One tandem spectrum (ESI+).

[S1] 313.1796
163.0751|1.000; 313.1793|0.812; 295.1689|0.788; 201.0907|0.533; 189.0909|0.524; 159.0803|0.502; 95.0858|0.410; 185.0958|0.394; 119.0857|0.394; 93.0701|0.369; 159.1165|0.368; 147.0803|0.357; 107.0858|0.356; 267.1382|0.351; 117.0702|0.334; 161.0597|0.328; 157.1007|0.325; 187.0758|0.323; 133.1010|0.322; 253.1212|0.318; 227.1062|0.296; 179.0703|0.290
Small ions: 119.0857 C9H11+, 117.0702 C9H9+, 107.0858 C8H11+, 95.0858 C7H11+, 93.0701 C7H9+. No formula scored well. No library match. Elutes at 230 s.

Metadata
Source: Euphorbiaceae
Acquired on: Q-Exactive Plus
Preparation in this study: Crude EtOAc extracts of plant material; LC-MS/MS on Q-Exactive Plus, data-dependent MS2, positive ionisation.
Sample metadata: material: plant crude extract; setting: New Caledonia; extract: ethyl acetate; method: Q-Exactive Plus, ddMS2, positive mode
Dataset: New Caledonian Euphorbiaceae part2
